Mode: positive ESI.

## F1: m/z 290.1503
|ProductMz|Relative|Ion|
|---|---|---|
|68.0498|17|C4H6N+|
|74.0605|19|C3H8NO+|
|86.0971|9|C5H12N+|
|97.0765|100|C5H9N2+|
|120.0812|9|C8H10N+|
|143.0823|14|C6H11N2O2+|
|175.0881|8||
|205.0502|7||
|244.1471|25||
|290.1524|36|C15H20N3O3+ precursor|
Assignment: Ion C15H20N3O3+, likely [M+H]+ of C15H19N3O3; structure open. Class: Carboxylic acids and derivatives. Estimated probability 0.81. Elutes at 171 s.
Structure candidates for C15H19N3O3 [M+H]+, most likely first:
  CC1=NCCC(C(=O)NC(Cc2ccccc2)C(=O)O)N1 (in silico) 0.12
  not listed 0.88

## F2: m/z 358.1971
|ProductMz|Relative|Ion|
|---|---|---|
|70.0649|39|C4H8N+|
|72.0805|21|C4H10N+|
|84.0442|19|C4H6NO+|
|84.0806|15|C5H10N+|
|86.0962|32|C5H12N+|
|102.0547|11|C4H8NO2+|
|116.0705|100|C5H10NO2+|
|197.1286|11|C10H17N2O2+|
|213.1241|11||
|215.1396|37|C10H19N2O3+|
Assignment: [M+H]+ of C16H27N3O6; a weak lead is Ile-Glu-Pro, CCC(C)C(N)C(=O)NC(CCC(=O)O)C(=O)N1CCCC1C(=O)O or something close to it. Class: Carboxylic acids and derivatives. Estimated probability 0.50. Elutes at 172 s.
Structure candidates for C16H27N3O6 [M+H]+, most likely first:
  Glu-Leu-Pro, CC(C)CC(NC(=O)C(N)CCC(=O)O)C(=O)N1CCCC1C(=O)O 0.09
  Ile-Glu-Pro, CCC(C)C(N)C(=O)NC(CCC(=O)O)C(=O)N1CCCC1C(=O)O 0.05
  Leu-Glu-Pro, CC(C)CC(N)C(=O)NC(CCC(=O)O)C(=O)N1CCCC1C(=O)O 0.04
  Glu-Ile-Pro, CCC(C)C(NC(=O)C(N)CCC(=O)O)C(=O)N1CCCC1C(=O)O 0.03
  not listed 0.79

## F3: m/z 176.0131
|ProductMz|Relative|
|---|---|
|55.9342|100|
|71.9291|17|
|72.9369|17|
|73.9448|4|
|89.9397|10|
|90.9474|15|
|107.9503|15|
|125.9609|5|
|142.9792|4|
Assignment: Likely inorganic or metal-containing ion. Estimated probability 0.80. Elutes at 173 s.

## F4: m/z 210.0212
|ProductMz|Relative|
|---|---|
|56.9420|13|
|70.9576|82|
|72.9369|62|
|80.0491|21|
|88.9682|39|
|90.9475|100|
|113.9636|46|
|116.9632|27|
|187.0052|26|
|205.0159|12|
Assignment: Likely inorganic or metal-containing ion. Estimated probability 0.80. Elutes at 173 s.

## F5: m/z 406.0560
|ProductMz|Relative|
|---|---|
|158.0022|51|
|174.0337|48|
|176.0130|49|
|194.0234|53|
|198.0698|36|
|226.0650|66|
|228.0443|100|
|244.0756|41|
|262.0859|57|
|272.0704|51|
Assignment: Tentative formulas, best first: C13H16N3O10S+ 0.31. Elutes at 174 s.

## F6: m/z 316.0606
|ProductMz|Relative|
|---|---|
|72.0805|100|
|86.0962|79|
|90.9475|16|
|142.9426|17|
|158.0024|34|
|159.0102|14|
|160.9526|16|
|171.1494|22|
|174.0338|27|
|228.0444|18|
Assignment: Small ions: 86.0962 C5H12N+, 72.0805 C4H10N+. Possible markers: 86.0962 (leucine or isoleucine immonium). Elutes at 174 s.

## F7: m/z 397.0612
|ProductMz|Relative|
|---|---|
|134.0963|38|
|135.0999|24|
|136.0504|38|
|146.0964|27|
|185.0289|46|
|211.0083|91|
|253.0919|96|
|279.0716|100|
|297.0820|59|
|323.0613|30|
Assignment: Small ions: 146.0964 C10H12N+, 134.0963 C9H12N+. Elutes at 174 s.

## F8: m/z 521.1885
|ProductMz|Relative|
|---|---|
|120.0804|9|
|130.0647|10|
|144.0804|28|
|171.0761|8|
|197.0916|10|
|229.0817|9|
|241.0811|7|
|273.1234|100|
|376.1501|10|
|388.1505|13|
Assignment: Small ions: 171.0761 C7H11N2O3+, 144.0804 C10H10N+, 130.0647 C9H8N+, 120.0804 C8H10N+. Tentative formulas, best first: C23H29N4O10+ 0.14. Elutes at 175 s.

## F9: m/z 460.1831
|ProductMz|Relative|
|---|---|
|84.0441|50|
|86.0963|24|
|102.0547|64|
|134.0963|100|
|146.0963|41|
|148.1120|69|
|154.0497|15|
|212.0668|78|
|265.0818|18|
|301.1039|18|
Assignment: Small ions: 154.0497 C7H8NO3+, 148.1120 C10H14N+, 146.0963 C10H12N+, 134.0963 C9H12N+, 102.0547 C4H8NO2+, 86.0963 C5H12N+, 84.0441 C4H6NO+. Possible markers: 86.0963 (leucine or isoleucine immonium), 84.0441 (glutamate or glutamine fragment). Elutes at 175 s.

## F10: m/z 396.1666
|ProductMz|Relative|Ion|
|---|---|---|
|70.0650|6|C4H8N+|
|98.0836|10||
|120.0806|7|C8H10N+|
|134.0962|100|C9H12N+|
|136.0505|73|C6H6N3O+|
|140.0703|9|C7H10NO2+|
|146.0964|64|C10H12N+|
|203.1026|19|C8H15N2O4+|
|216.1022|9|C13H14NO2+|
|261.1233|19|C14H17N2O3+|
Assignment: Ion C20H22N5O4+, likely [M+H]+ of C20H21N5O4; structure open. Estimated probability 0.80. Elutes at 175 s.

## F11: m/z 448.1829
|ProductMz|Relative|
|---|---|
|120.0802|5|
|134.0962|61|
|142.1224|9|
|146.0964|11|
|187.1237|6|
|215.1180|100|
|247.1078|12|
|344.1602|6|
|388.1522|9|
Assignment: Small ions: 146.0964 C10H12N+, 142.1224 C8H16NO+, 134.0962 C9H12N+. Elutes at 176 s.

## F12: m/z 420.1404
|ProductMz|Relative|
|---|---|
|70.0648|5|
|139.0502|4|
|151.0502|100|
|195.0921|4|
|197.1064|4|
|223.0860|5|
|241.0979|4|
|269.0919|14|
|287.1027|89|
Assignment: Tentative formulas, best first: C19H22N3O8+ 0.89. If right, neutral C19H21N3O8, [M+H]+. If C19H22N3O8+: assigned ions: 287.1027 C15H15N2O4+, 269.0919 C15H13N2O3+, 241.0979 C14H13N2O2+, 223.0860 C14H11N2O+, 197.1064 C13H13N2+, 195.0921 C13H11N2+, 151.0502 C7H7N2O2+, 139.0502 C6H7N2O2+, 70.0648 C4H8N+. Elutes at 176 s.

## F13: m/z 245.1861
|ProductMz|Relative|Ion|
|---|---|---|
|69.0701|12|C5H9+|
|70.0654|21|C4H8N+|
|72.0810|5|C4H10N+|
|86.0604|31|C4H8NO+|
|86.0968|100|C5H12N+|
|98.0606|5|C5H8NO+|
|120.0816|19|C8H10N+|
|154.0751|4||
Assignment: [M+H]+ of C12H24N2O3; a weak lead is Leucylleucine, CC(C)CC(N)C(=O)NC(CC(C)C)C(=O)O or something close to it. Class: Carboxylic acids and derivatives. Estimated probability 0.69. Elutes at 177 s.
Structure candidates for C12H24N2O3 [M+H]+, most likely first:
  Leucylleucine, CC(C)CC(N)C(=O)NC(CC(C)C)C(=O)O 0.10
  Isoleucylisoleucine, CCC(C)C(N)C(=O)NC(C(=O)O)C(C)CC 0.05
  H-Leu-Ile-OH, CCC(C)C(NC(=O)C(N)CC(C)C)C(=O)O 0.04
  not listed 0.81

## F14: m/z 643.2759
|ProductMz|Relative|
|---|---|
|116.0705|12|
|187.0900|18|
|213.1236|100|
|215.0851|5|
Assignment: Small ions: 116.0705 C5H10NO2+. Elutes at 178 s.

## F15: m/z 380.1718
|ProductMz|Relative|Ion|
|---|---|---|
|98.0837|5||
|120.0555|100|C6H6N3+|
|120.0805|11|C8H10N+|
|134.0963|58|C9H12N+|
|146.0963|45|C10H12N+|
|156.0656|8|C7H10NO3+|
|172.1115|6|C12H14N+|
|173.0921|6|C7H13N2O3+|
|261.1232|12|C14H17N2O3+|
Assignment: Ion formula probably C20H22N5O3+. Another ion of the same compound would help confirm this. Estimated probability 0.57. Elutes at 180 s.

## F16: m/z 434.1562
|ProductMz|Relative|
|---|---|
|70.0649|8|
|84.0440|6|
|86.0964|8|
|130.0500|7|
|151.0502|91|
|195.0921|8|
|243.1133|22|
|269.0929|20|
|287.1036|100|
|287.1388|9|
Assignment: Small ions: 130.0500 C5H8NO3+, 86.0964 C5H12N+, 84.0440 C4H6NO+, 70.0649 C4H8N+. Elutes at 181 s.

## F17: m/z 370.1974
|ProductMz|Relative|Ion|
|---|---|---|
|70.0654|100|C4H8N+|
|84.0449|6|C4H6NO+|
|84.0812|6|C5H10N+|
|86.0965|5|C5H12N+|
|88.0397|12|C3H6NO2+|
|96.0449|6|C5H6NO+|
|183.1142|22||
|211.1095|6||
|239.1049|10|C14H13N3O+•|
|273.1477|5||
Assignment: Ion C17H28N3O6+, likely [M+H]+ of C17H27N3O6; structure open. Estimated probability 0.83. Elutes at 182 s.

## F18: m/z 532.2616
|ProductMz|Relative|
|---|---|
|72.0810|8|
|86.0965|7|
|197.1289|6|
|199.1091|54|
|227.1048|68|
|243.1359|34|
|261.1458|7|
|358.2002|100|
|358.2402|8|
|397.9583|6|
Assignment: Small ions: 86.0965 C5H12N+, 72.0810 C4H10N+. Elutes at 184 s.

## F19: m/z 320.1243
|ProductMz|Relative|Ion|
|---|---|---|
|86.0962|8|C5H12N+|
|88.0392|18|C3H6NO2+|
|130.0651|37|C9H8N+|
|132.0810|18|C9H10N+|
|143.0453|20|C5H7N2O3+|
|146.0601|30|C9H8NO+|
|158.0838|9||
|159.0916|14|C10H11N2+|
|188.0707|100|C11H10NO2+|
|205.0971|9|C11H13N2O2+|
Assignment: [M+H]+ of C15H17N3O5; a weak lead is aspartyltryptophan, NC(CC(=O)O)C(=O)NC(Cc1c[nH]c2ccccc12)C(=O)O or something close to it. Class: Carboxylic acids and derivatives. Estimated probability 0.60. Elutes at 186 s.
Structure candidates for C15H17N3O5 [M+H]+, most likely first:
  aspartyltryptophan, NC(CC(=O)O)C(=O)NC(Cc1c[nH]c2ccccc12)C(=O)O 0.60
  NC(CC(=O)NC(Cc1c[nH]c2ccccc12)C(=O)O)C(=O)O 0.04
  not listed 0.36

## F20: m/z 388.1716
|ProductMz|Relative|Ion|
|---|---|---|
|84.0442|29|C4H6NO+|
|86.0962|100|C5H12N+|
|102.0548|19|C4H8NO2+|
|132.1019|13|C6H14NO2+|
|154.0499|24|C7H8NO3+|
|156.1019|15|C8H14NO2+|
|165.0661|20|C8H9N2O2+|
|193.0610|14|C9H9N2O3+|
|211.0716|17|C9H11N2O4+|
|229.0828|15||
Assignment: Ion formula probably C16H26N3O8+. Estimated probability 0.68. Elutes at 187 s.

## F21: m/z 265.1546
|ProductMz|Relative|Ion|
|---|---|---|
|55.0541|14|C4H7+|
|72.0805|100|C4H10N+|
|120.0806|16|C8H10N+|
|166.0862|5|C9H12NO2+ (C5H9NO lost)|
Assignment: [M+H]+ of C14H20N2O3; probably Valylphenylalanine, CC(C)C(N)C(=O)NC(Cc1ccccc1)C(=O)O or a near isomer. Class: Carboxylic acids and derivatives. Estimated probability 0.77. Elutes at 189 s.
Structure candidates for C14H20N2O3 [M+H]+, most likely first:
  Valylphenylalanine, CC(C)C(N)C(=O)NC(Cc1ccccc1)C(=O)O 0.77
  not listed 0.23

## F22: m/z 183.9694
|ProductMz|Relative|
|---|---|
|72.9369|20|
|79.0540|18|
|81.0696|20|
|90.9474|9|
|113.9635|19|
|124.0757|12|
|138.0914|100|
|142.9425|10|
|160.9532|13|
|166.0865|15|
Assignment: Likely inorganic or metal-containing ion. A better scan would help confirm this. Estimated probability 0.78. Elutes at 190 s.

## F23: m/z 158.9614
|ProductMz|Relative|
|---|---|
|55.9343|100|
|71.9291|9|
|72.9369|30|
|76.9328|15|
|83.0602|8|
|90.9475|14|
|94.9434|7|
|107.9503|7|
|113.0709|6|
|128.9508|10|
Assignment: Likely inorganic or metal-containing ion. Estimated probability 0.80. Elutes at 190 s.

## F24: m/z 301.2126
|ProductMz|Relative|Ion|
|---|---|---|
|70.0648|9|C4H8N+|
|82.0654|4|C5H8N+|
|86.0962|4|C5H12N+|
|100.0755|10|C5H10NO+|
|134.0963|10|C9H12N+|
|146.0965|10|C10H12N+|
|156.1382|100|C9H18NO+|
Assignment: Ion C15H29N2O4+, likely [M+H]+ of C15H28N2O4; structure open. Estimated probability 0.74. Elutes at 190 s.
Structure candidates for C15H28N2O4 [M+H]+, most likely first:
  CC(C)CC(=O)NC(C(=O)NC(C(=O)O)C(C)C)C(C)C 0.12
  not listed 0.88

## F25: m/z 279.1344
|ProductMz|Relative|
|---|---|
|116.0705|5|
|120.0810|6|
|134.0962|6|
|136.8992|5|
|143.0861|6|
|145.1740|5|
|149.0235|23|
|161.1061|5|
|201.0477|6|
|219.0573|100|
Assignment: Ion formula probably C14H19N2O4+. The call may need more than this one scan. Much of the strong signal is not assigned to this ion. Elutes at 190 s.

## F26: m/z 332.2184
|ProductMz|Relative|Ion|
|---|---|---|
|72.0805|34|C4H10N+|
|74.0597|15|C3H8NO+|
|84.0441|7|C4H6NO+|
|86.0962|6|C5H12N+|
|101.0707|18|C4H9N2O+|
|128.1068|14|C7H14NO+|
|129.1022|7|C6H13N2O+|
|154.0865|6|C8H12NO2+|
|173.1286|100|C8H17N2O2+|
|201.1235|6|C9H17N2O3+|
Assignment: Ion C15H30N3O5+, likely [M+H]+ of C15H29N3O5; structure open. Estimated probability 0.98. Elutes at 191 s.
Structure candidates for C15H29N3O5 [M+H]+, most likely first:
  Thr-Val-Leu, CC(C)CC(NC(=O)C(NC(=O)C(N)C(C)O)C(C)C)C(=O)O 0.21
  Thr-Val-Ile, CCC(C)C(NC(=O)C(NC(=O)C(N)C(C)O)C(C)C)C(=O)O 0.09
  not listed 0.70

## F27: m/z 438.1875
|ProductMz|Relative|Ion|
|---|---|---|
|70.0648|10|C4H8N+|
|88.0390|19|C3H6NO2+|
|102.0546|5|C4H8NO2+|
|120.0805|32|C8H10N+|
|134.0809|7|C5H12NO3+|
|146.0963|100|C10H12N+|
|190.0863|11|C11H12NO2+|
|190.1226|31|C12H16NO+|
|249.1238|8|C13H17N2O3+|
|261.1236|30|C14H17N2O3+|
Assignment: Ion formula probably C20H28N3O8+. Another ion of the same compound would help confirm this. Estimated probability 0.52. Elutes at 192 s.

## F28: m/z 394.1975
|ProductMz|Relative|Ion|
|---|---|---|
|88.0392|27|C3H6NO2+|
|88.0756|4|C4H10NO+|
|134.0964|100|C9H12N+|
|146.0964|30|C10H12N+|
|148.1121|11|C10H14N+|
|215.1180|7|C13H15N2O+|
|249.1234|9|C13H17N2O3+|
|261.1232|13|C14H17N2O3+|
Assignment: Ion formula probably C19H28N3O6+. Estimated probability 0.65. Elutes at 192 s.

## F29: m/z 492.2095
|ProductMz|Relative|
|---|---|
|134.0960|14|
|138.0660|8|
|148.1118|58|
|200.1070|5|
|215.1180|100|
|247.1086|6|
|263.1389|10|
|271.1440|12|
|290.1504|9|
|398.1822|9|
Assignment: Small ions: 148.1118 C10H14N+, 138.0660 C6H8N3O+, 134.0960 C9H12N+. Tentative formulas, best first: C22H30N5O8+ 0.10. Elutes at 196 s.

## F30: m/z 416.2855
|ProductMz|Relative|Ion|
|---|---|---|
|70.0651|7||
|72.0806|13||
|86.0963|5||
|89.0595|100|C4H9O2+|
|133.0859|58|C6H13O3+|
|134.0963|11||
|177.1124|8|C8H17O4+|
|371.2267|10|C16H35O9+ (C2H7N lost)|
Assignment: Ion C18H42NO9+, likely [M+NH4]+ of C18H38O9; structure open. Class: Organooxygen compounds. Estimated probability 0.79. Elutes at 197 s.
Structure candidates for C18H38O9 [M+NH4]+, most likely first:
  3,6,9,12,15,18,21,24-octaoxahexacosan-1-ol, CCOCCOCCOCCOCCOCCOCCOCCOCCO 0.41
  not listed 0.59

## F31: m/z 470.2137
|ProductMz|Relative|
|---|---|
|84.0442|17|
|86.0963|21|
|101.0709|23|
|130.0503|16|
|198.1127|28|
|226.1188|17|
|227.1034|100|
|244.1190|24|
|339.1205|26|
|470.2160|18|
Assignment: Small ions: 130.0503 C5H8NO3+, 101.0709 C4H9N2O+, 86.0963 C5H12N+, 84.0442 C4H6NO+. Possible markers: 86.0963 (leucine or isoleucine immonium), 84.0442 (glutamate or glutamine fragment). Elutes at 198 s.

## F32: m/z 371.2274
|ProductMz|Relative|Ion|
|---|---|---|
|70.0648|8||
|84.0440|7||
|84.0808|4||
|86.0962|5||
|87.0439|7|C4H7O2+|
|89.0594|100|C4H9O2+|
|133.0857|39|C6H13O3+|
|135.0439|14|C8H7O2+|
|240.1355|6||
Assignment: [M+H]+ of C16H34O9, probably Octaethylene glycol, OCCOCCOCCOCCOCCOCCOCCOCCO. Class: Organooxygen compounds. Estimated probability 0.77. Elutes at 198 s.
Structure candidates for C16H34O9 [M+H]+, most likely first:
  Octaethylene glycol, OCCOCCOCCOCCOCCOCCOCCOCCO 0.77
  not listed 0.23

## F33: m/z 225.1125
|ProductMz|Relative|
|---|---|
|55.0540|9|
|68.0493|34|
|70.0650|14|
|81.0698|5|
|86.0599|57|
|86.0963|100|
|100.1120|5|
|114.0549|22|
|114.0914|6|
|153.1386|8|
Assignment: Small ions: 114.0914 C6H12NO+, 86.0963 C5H12N+, 86.0599 C4H8NO+, 81.0698 C6H9+, 70.0650 C4H8N+, 68.0493 C4H6N+, 55.0540 C4H7+. Possible markers: 86.0963 (leucine or isoleucine immonium). Elutes at 201 s.

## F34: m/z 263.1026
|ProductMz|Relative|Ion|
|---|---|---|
|70.0649|33|C4H8N+|
|116.0705|76|C5H10NO2+|
|120.0806|100|C8H10N+|
|130.0651|14|C9H8N+|
|132.0442|6|C8H6NO+|
|157.0760|32|C10H9N2+|
|158.0600|16|C10H8NO+|
|159.0919|9|C10H11N2+|
|175.0868|15|C10H11N2O+ (C3H4O3 lost)|
|203.0816|11|C11H11N2O2+ (C2H4O2 lost)|
Assignment: Ion C13H15N2O4+, likely [M+H]+ of C13H14N2O4; structure open. Estimated probability 0.71. Elutes at 201 s.
Structure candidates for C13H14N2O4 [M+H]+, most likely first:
  CC(=O)N1C(C(=O)O)CC2(O)c3ccccc3NC12 0.16
  not listed 0.84

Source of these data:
Source: Amycolatopsis japonicum
Instrument: Orbitrap ID-X
Preparation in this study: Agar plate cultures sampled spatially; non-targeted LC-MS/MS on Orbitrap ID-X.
Sample metadata: setting: agar plate
Project: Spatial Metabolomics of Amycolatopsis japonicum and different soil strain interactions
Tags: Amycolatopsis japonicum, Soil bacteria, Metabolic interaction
